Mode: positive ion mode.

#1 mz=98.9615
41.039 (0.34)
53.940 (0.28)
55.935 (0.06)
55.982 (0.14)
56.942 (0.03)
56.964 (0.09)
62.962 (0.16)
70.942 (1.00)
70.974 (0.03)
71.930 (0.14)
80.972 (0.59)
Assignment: Likely inorganic or metal-containing ion.

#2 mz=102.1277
41.039 (0.03)
44.050 (0.07) C2H6N+ (loss of C4H10)
46.029 (0.03)
46.065 (0.46) C2H8N+ (loss of C4H8)
51.939 (0.03)
57.069 (0.06) C4H9+ (loss of C2H7N)
57.935 (0.03)
58.066 (1.00) C3H8N+ (loss of C3H8)
69.943 (0.02)
72.081 (0.10) C4H10N+ (loss of C2H6)
73.933 (0.02)
73.956 (0.03)
74.096 (0.54) C4H12N+ (loss of C2H4)
102.128 (0.40) C6H16N+ (precursor)
Assignment: [M+H]+ of C6H15N, probably Triethylamine, CCN(CC)CC. Likely class: Organonitrogen compounds.
Chance of each structure for C6H15N [M+H]+: Triethylamine, CCN(CC)CC, p=0.80 | none of these, p=0.20

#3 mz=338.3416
57.070 (0.59) C4H9+
67.054 (0.18) C5H7+
69.070 (0.90) C5H9+
71.084 (0.35)
81.069 (0.21) C6H9+
83.085 (0.66) C6H11+
85.101 (0.26) C6H13+
97.101 (1.00) C7H13+
107.087 (0.15)
111.080 (0.17) C7H11O+
114.090 (0.18) C6H12NO+
125.095 (0.18) C8H13O+
321.316 (0.26) C22H41O+ (loss of NH3)
338.343 (0.25) C22H44NO+ (precursor)
Assignment: C22H44NO+; most likely C22H43NO as [M+H]+. No structure assigned. Likely class: Fatty Acyls.

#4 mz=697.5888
46.065 (0.01)
95.086 (0.01) C7H11+
119.085 (0.01)
161.134 (0.01)
282.276 (0.02)
329.245 (0.16) C20H34NaO2+
330.248 (0.01)
369.348 (0.01)
476.838 (0.01)
507.420 (0.01) C35H55O2+
522.415 (0.01)
697.587 (1.00) C47H78NaO2+ (precursor)
Assignment: C47H78NaO2+; most likely C47H78O2 as [M+Na]+. No structure assigned. Likely class: Steroids and steroid derivatives.

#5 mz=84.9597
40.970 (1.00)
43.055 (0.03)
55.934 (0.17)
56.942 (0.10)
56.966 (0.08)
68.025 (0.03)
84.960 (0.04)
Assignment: Likely inorganic or metal-containing ion.

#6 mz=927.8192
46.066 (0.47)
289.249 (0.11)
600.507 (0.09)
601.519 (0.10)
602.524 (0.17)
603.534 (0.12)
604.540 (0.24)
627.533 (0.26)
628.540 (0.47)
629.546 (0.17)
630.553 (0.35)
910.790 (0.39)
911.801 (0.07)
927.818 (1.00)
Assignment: Ion formula C59H108NO6+; adduct and structure open. Likely class: Glycerolipids. What was isolated is the M+1 isotope of that ion.

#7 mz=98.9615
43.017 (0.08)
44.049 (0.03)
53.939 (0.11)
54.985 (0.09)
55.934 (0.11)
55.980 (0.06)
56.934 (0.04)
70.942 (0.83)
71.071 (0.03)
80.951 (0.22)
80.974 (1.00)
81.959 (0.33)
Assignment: Likely inorganic or metal-containing ion.

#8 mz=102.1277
41.039 (0.08) C3H5+ (loss of C3H11N)
43.054 (0.02)
44.050 (0.06) C2H6N+ (loss of C4H10)
46.065 (0.44) C2H8N+ (loss of C4H8)
58.066 (1.00) C3H8N+ (loss of C3H8)
72.081 (0.17) C4H10N+ (loss of C2H6)
73.937 (0.09)
74.096 (0.55) C4H12N+ (loss of C2H4)
102.128 (0.43) C6H16N+ (precursor)
Assignment: [M+H]+ of C6H15N, probably Triethylamine, CCN(CC)CC. Likely class: Organonitrogen compounds.
Chance of each structure for C6H15N [M+H]+: Triethylamine, CCN(CC)CC, p=0.80 | none of these, p=0.20

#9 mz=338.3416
55.054 (0.23) C4H7+
57.070 (0.84) C4H9+
69.070 (1.00) C5H9+
71.086 (0.41) C5H11+
81.070 (0.38) C6H9+
83.085 (0.56) C6H11+
85.102 (0.32) C6H13+
86.060 (0.23) C4H8NO+
95.086 (0.44) C7H11+
97.102 (0.75) C7H13+
100.075 (0.34) C5H10NO+
109.101 (0.55) C8H13+
111.079 (0.31)
128.108 (0.28) C7H14NO+
Assignment: A weak lead: FA 22:1 amide, C22H43NO, [M+H]+.

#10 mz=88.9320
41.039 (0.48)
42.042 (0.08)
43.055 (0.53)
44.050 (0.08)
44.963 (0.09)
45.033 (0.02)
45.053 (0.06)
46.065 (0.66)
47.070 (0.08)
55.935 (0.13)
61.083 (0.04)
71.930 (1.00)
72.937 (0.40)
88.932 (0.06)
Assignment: Probably not a sample metabolite as such: iron adduct ion, FeHO2+.

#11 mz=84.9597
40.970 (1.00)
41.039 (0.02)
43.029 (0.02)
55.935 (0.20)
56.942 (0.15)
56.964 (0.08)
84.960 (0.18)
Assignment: Likely inorganic or metal-containing ion.

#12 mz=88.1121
41.039 (0.67) C3H5+ (loss of C2H9N)
43.017 (0.02)
43.055 (0.54) C3H7+ (loss of C2H7N)
44.050 (0.25) C2H6N+ (loss of C3H8)
45.034 (0.06)
46.065 (1.00) C2H8N+ (loss of C3H6)
55.935 (0.11)
55.958 (0.04)
58.065 (0.04) C3H8N+ (loss of C2H6)
59.931 (0.05)
60.081 (0.19) C3H10N+ (loss of C2H4)
71.927 (0.05)
88.113 (0.26) C5H14N+ (precursor)
Assignment: C5H14N+; most likely C5H13N as [M+H]+. No structure assigned. Likely class: Organonitrogen compounds.
Chance of each structure for C5H13N [M+H]+: N-ethylpropan-1-amine, CCCNCC, p=0.16 | N,N-dimethylpropan-1-amine, CCCN(C)C, p=0.08 | N-ethylpropan-2-amine, CCNC(C)C, p=0.04 | methanidyl-methyl-propan-2-ylazanium, [CH2-][NH+](C)C(C)C, p=0.03 | none of these, p=0.69

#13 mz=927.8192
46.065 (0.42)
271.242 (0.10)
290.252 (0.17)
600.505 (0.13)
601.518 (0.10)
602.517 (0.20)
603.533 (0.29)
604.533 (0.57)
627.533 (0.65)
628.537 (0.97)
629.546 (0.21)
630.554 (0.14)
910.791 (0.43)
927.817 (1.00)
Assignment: Ion formula C59H108NO6+; adduct and structure open. What was isolated is the M+1 isotope of that ion.

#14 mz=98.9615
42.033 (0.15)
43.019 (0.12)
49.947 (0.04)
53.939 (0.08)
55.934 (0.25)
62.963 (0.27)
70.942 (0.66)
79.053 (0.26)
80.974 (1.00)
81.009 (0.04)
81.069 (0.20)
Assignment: Likely inorganic or metal-containing ion.

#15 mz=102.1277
41.039 (0.11) C3H5+ (loss of C3H11N)
43.054 (0.04)
44.050 (0.16) C2H6N+ (loss of C4H10)
46.029 (0.05)
46.065 (0.36) C2H8N+ (loss of C4H8)
57.070 (0.08) C4H9+ (loss of C2H7N)
58.066 (1.00) C3H8N+ (loss of C3H8)
72.045 (0.03)
72.081 (0.19) C4H10N+ (loss of C2H6)
74.096 (0.46) C4H12N+ (loss of C2H4)
102.128 (0.43) C6H16N+ (precursor)
Assignment: [M+H]+ of C6H15N, probably Triethylamine, CCN(CC)CC. Likely class: Organonitrogen compounds.
Chance of each structure for C6H15N [M+H]+: Triethylamine, CCN(CC)CC, p=0.80 | none of these, p=0.20

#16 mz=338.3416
43.055 (0.21) C3H7+
55.054 (0.28) C4H7+
57.070 (1.00) C4H9+
69.070 (0.77) C5H9+
71.085 (0.43) C5H11+
81.069 (0.41) C6H9+
83.086 (0.76) C6H11+
95.086 (0.49) C7H11+
97.101 (0.87) C7H13+
109.101 (0.32) C8H13+
111.117 (0.60) C8H15+
114.092 (0.38) C6H12NO+
135.117 (0.46) C10H15+
149.131 (0.23)
Assignment: C22H44NO+; most likely C22H43NO as [M+H]+. No structure assigned. Likely class: Fatty Acyls.

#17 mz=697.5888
46.066 (0.01)
81.070 (0.01) C6H9+
133.101 (0.01) C10H13+
161.132 (0.01) C12H17+
280.218 (0.01)
329.243 (0.15) C17H33N2O4+
330.238 (0.01)
381.863 (0.01)
697.589 (1.00) C44H77N2O4+ (precursor)
Assignment: Best ion formula, uncertain: C44H77N2O4+.
Chance of each structure for C44H76N2O4 [M+H]+: CCCCCCCCCCCC(=O)NC(CCC(N)=O)C(=O)OC1CCC2(C)C(=CCC3C2CCC2(C)C(C(C)CCCC(C)C)CCC32)C1, p=0.24 | CCCCCCCCCCCC(=O)NC(=O)CCC(N)C(=O)OC1CCC2(C)C(=CCC3C2CCC2(C)C(C(C)CCCC(C)C)CCC32)C1, p=0.07 | none of these, p=0.69

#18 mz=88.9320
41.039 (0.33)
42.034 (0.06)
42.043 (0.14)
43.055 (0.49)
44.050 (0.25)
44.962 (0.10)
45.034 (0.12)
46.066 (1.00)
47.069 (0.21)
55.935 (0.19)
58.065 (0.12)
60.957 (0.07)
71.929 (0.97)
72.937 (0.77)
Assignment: Probably not a sample metabolite as such: iron adduct ion, FeHO2+.

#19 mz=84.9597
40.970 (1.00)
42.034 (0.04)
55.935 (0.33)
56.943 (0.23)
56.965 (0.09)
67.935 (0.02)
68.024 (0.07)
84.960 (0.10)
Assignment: Likely inorganic or metal-containing ion.

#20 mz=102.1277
41.039 (0.07) C3H5+ (loss of C3H11N)
44.050 (0.13) C2H6N+ (loss of C4H10)
46.066 (0.38) C2H8N+ (loss of C4H8)
57.070 (0.05) C4H9+ (loss of C2H7N)
58.065 (1.00) C3H8N+ (loss of C3H8)
67.029 (0.02)
72.080 (0.12) C4H10N+ (loss of C2H6)
73.937 (0.02)
74.096 (0.48) C4H12N+ (loss of C2H4)
83.928 (0.03)
102.128 (0.16) C6H16N+ (precursor)
Assignment: [M+H]+ of C6H15N, probably Triethylamine, CCN(CC)CC. Likely class: Organonitrogen compounds.
Chance of each structure for C6H15N [M+H]+: Triethylamine, CCN(CC)CC, p=0.80 | none of these, p=0.20

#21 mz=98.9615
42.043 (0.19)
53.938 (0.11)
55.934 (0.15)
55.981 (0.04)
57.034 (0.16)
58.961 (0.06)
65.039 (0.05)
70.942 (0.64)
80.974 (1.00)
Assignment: Likely inorganic or metal-containing ion.

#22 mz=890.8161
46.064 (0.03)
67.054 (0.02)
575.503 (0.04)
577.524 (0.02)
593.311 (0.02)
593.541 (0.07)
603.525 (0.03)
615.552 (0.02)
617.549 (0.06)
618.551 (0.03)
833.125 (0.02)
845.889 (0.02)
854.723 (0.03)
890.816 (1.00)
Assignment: Ion formula C56H108NO6+; adduct and structure open.

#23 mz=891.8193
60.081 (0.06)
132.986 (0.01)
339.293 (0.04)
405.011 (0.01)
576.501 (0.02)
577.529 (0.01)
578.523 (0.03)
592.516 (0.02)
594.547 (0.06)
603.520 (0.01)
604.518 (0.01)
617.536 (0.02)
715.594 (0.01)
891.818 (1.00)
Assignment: Ion formula C56H108NO6+; adduct and structure open. Likely class: Glycerolipids. What was isolated is the M+1 isotope of that ion.

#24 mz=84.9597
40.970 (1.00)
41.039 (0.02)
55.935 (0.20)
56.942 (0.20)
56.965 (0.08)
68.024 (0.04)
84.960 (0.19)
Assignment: Likely inorganic or metal-containing ion.

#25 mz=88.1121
41.039 (0.36) C3H5+ (loss of C2H9N)
43.055 (0.65) C3H7+ (loss of C2H7N)
44.050 (0.18) C2H6N+ (loss of C3H8)
45.034 (0.03)
46.066 (1.00) C2H8N+ (loss of C3H6)
55.935 (0.08)
55.957 (0.09)
60.082 (0.12) C3H10N+ (loss of C2H4)
88.112 (0.16) C5H14N+ (precursor)
Assignment: C5H14N+; most likely C5H13N as [M+H]+. No structure assigned. Likely class: Organonitrogen compounds.
Chance of each structure for C5H13N [M+H]+: N-ethylpropan-1-amine, CCCNCC, p=0.16 | N,N-dimethylpropan-1-amine, CCCN(C)C, p=0.08 | N-ethylpropan-2-amine, CCNC(C)C, p=0.04 | methanidyl-methyl-propan-2-ylazanium, [CH2-][NH+](C)C(C)C, p=0.03 | none of these, p=0.69

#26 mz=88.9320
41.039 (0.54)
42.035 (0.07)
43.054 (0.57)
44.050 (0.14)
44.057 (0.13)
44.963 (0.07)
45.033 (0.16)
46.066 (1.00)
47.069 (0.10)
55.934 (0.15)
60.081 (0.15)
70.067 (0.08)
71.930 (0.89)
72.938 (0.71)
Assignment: Probably not a sample metabolite as such: iron adduct ion, FeHO2+.

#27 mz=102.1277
41.039 (0.15) C3H5+ (loss of C3H11N)
44.050 (0.19) C2H6N+ (loss of C4H10)
46.065 (0.50) C2H8N+ (loss of C4H8)
57.070 (0.10) C4H9+ (loss of C2H7N)
57.935 (0.11)
58.066 (1.00) C3H8N+ (loss of C3H8)
67.933 (0.02)
72.081 (0.27) C4H10N+ (loss of C2H6)
72.936 (0.03)
73.089 (0.03)
73.936 (0.08)
74.097 (0.76) C4H12N+ (loss of C2H4)
84.938 (0.05)
102.128 (0.59) C6H16N+ (precursor)
Assignment: [M+H]+ of C6H15N, probably Triethylamine, CCN(CC)CC. Likely class: Organonitrogen compounds.
Chance of each structure for C6H15N [M+H]+: Triethylamine, CCN(CC)CC, p=0.80 | none of these, p=0.20

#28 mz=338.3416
43.055 (0.35) C3H7+
55.054 (0.37) C4H7+
57.071 (1.00) C4H9+
69.070 (0.69) C5H9+
71.086 (0.41) C5H11+
83.085 (0.53) C6H11+
85.101 (0.45) C6H13+
93.070 (0.33) C7H9+
95.085 (0.28) C7H11+
97.101 (0.28) C7H13+
100.075 (0.30) C5H10NO+
121.101 (0.24) C9H13+
139.112 (0.24) C9H15O+
149.131 (0.30)
Assignment: C22H44NO+; most likely C22H43NO as [M+H]+. No structure assigned.

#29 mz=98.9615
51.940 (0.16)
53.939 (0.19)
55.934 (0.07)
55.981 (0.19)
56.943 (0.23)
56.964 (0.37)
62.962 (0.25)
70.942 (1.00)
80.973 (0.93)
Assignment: Likely inorganic or metal-containing ion.

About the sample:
Sample origin: Homo sapiens
Instrument: 6545 Q-TOF LC/MS
Study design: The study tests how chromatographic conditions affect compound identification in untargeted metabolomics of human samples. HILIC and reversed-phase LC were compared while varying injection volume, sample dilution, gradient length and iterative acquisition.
Run details: dose: 30 uL injection
Project: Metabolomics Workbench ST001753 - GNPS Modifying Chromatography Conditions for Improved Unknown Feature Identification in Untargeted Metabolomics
Keywords: GNPS
MassIVE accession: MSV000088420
